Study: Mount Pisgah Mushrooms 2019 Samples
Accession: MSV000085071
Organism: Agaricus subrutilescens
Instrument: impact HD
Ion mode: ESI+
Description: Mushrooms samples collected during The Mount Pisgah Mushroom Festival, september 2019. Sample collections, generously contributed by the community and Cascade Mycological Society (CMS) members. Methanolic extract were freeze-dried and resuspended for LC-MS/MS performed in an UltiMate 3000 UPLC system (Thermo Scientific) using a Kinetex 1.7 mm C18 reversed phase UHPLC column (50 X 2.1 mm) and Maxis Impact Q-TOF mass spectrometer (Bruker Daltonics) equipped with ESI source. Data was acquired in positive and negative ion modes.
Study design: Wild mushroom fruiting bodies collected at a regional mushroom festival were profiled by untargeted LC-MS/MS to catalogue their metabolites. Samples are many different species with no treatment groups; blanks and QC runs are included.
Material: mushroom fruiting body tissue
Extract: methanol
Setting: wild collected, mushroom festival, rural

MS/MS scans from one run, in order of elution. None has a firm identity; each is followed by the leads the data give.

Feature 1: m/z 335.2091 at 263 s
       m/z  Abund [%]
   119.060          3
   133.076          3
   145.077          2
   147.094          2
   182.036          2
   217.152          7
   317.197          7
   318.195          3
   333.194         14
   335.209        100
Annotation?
Neutral losses: H2O to 317.197. By mass alone: 133.076 C8H9N2+, 119.060 C7H7N2+. Formula: undetermined. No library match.

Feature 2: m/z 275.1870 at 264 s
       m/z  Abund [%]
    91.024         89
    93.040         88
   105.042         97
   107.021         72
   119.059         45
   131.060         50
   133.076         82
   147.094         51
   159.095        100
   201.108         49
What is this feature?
By mass alone: 133.076 C8H9N2+, 131.060 C8H7N2+. Formula: undetermined. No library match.

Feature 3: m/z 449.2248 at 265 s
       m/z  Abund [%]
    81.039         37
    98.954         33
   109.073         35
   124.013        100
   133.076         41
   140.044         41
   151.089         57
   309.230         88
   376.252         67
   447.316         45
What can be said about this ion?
By mass alone: 133.076 C8H9N2+. Formula: undetermined. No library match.

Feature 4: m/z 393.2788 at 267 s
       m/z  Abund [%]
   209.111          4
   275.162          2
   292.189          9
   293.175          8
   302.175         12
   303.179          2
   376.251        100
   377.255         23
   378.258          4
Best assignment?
Neutral losses: NH3 to 376.251. Formula candidates: C19H41N2O4S+ (44% of fragment height). Under C19H41N2O4S+: peaks explained: 376.251 C19H38NO4S+, 209.111 C11H17N2S+. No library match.

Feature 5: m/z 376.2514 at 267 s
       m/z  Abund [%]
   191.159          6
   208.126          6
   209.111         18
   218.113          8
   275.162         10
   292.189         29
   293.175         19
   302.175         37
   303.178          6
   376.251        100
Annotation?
Formula: undetermined. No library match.

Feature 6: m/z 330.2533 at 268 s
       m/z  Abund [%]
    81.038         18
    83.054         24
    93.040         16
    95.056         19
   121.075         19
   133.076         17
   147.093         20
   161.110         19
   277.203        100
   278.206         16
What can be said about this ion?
By mass alone: 133.076 C8H9N2+. Formula: undetermined. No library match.

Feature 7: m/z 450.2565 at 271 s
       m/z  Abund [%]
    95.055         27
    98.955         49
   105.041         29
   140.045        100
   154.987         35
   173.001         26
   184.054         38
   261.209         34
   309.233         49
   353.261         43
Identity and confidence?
By mass alone: 140.045 C5H6N3O2+. Formula: undetermined. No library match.

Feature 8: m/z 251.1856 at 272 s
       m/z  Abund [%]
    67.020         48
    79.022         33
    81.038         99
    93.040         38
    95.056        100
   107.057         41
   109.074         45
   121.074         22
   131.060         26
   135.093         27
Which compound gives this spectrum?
Formula: undetermined. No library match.

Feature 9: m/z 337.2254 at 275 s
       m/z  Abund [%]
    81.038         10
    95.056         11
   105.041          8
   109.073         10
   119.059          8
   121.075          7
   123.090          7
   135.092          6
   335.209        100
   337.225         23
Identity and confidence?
By mass alone: 135.092 C8H11N2+. Formula candidates: C17H29N4O3+ (47% of fragment height). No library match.

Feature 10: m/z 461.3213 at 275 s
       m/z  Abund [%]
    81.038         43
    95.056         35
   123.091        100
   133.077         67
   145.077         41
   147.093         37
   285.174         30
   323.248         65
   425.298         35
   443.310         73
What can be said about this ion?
Neutral losses: H2O to 443.310, 2 H2O to 425.298. By mass alone: 123.091 C7H11N2+. Formula: undetermined. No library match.

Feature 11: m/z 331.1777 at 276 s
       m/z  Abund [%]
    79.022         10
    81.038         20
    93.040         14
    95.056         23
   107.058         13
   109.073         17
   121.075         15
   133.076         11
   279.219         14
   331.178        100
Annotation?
By mass alone: 133.076 C8H9N2+. Formula: undetermined. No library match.

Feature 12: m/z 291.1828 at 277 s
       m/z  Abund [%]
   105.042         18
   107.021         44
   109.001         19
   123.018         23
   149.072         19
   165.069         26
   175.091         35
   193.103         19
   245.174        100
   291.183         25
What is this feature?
Formula: undetermined. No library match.

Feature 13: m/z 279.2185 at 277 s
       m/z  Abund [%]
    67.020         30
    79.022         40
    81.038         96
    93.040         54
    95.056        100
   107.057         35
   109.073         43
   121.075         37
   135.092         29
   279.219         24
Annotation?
By mass alone: 135.092 C8H11N2+, 121.075 C7H9N2+. Formula: undetermined. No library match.

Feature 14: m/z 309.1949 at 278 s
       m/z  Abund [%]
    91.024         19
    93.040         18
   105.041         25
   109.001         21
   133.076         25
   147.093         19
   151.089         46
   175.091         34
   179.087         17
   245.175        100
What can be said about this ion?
By mass alone: 133.076 C8H9N2+. Formula: undetermined. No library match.

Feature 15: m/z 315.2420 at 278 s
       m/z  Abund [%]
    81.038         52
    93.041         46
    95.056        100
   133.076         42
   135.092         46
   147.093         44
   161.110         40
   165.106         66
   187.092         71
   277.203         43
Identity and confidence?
By mass alone: 135.092 C8H11N2+, 133.076 C8H9N2+. Formula: undetermined. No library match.

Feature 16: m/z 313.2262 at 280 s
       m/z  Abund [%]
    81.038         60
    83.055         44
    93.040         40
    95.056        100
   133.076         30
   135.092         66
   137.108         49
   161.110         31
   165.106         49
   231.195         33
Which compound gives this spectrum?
By mass alone: 137.108 C8H13N2+, 133.076 C8H9N2+. Formula: undetermined. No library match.

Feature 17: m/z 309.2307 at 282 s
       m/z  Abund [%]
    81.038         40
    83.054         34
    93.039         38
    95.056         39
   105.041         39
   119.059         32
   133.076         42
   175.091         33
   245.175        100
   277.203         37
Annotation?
Neutral losses: CH4O to 277.203. By mass alone: 133.076 C8H9N2+. Formula: undetermined. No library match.

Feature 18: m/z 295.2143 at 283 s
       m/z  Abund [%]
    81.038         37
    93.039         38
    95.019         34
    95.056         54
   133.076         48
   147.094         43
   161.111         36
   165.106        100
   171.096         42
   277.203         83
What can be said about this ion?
Neutral losses: H2O to 277.203. By mass alone: 133.076 C8H9N2+. Formula: undetermined. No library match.

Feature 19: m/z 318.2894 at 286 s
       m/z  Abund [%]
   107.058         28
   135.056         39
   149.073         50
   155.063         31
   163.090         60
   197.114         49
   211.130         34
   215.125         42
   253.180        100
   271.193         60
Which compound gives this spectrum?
Formula: undetermined. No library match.

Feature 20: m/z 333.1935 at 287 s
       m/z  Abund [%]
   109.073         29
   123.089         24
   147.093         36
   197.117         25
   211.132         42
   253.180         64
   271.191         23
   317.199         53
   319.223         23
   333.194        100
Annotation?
Tentative composition C17H25N4O3+. This scan alone may not settle the call.

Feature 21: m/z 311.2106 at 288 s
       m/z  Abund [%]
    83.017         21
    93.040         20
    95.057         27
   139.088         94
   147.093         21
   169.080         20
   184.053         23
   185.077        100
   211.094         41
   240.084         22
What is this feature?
Formula: undetermined. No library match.

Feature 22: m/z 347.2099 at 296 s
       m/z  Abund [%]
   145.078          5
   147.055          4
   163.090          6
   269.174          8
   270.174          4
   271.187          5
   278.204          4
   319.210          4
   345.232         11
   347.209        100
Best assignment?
Formula: undetermined. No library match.

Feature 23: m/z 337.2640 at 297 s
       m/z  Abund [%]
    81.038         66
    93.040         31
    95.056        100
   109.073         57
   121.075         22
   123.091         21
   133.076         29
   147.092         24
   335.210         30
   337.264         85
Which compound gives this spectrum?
By mass alone: 133.076 C8H9N2+. Formula: undetermined. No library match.

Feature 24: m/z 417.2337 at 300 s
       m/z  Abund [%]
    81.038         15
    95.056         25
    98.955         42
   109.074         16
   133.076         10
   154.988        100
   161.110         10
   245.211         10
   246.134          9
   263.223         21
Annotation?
By mass alone: 133.076 C8H9N2+. Formula: undetermined. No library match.

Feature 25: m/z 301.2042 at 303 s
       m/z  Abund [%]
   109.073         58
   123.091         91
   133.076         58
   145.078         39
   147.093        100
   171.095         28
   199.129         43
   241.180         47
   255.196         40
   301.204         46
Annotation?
By mass alone: 133.076 C8H9N2+. Formula: undetermined. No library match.

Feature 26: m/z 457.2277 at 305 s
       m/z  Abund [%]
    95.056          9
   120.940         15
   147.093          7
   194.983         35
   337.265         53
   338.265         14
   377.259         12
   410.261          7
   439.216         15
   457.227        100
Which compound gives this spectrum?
Neutral losses: H2O to 439.216, HPO3 to 377.259. Formula: undetermined. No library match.

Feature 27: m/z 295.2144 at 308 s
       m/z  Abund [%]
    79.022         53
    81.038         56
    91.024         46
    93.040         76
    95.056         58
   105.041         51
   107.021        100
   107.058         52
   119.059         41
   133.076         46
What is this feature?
By mass alone: 133.076 C8H9N2+. Formula: undetermined. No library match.

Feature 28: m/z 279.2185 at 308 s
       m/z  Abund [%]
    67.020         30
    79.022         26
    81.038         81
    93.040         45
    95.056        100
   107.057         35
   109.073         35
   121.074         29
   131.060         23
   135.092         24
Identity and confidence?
By mass alone: 135.092 C8H11N2+. Formula: undetermined. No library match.

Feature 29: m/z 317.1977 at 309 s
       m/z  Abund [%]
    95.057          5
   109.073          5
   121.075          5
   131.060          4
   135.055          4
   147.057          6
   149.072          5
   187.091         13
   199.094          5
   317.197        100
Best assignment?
By mass alone: 131.060 C8H7N2+. Formula: undetermined. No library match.

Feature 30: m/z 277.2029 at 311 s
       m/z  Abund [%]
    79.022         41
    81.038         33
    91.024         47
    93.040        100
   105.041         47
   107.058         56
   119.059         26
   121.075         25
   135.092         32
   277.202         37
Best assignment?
By mass alone: 135.092 C8H11N2+. Formula: undetermined. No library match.

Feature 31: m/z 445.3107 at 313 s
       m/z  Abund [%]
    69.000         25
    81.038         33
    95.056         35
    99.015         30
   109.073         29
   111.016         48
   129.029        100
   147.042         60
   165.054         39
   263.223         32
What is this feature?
Formula: undetermined. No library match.

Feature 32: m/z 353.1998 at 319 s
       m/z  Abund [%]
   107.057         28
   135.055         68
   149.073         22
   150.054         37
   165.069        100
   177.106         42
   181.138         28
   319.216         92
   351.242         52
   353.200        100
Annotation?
Formula: undetermined. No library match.

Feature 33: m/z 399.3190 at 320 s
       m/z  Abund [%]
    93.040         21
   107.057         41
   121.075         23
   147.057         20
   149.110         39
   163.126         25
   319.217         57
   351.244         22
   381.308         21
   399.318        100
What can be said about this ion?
Neutral losses: H2O to 381.308. Formula: undetermined. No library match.

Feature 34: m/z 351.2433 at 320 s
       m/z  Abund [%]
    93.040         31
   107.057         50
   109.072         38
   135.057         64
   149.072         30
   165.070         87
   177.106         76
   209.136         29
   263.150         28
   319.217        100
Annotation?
Tentative composition C23H31N2O+. This scan alone may not settle the call. Some main peaks are unassigned, so the spectrum may be mixed.
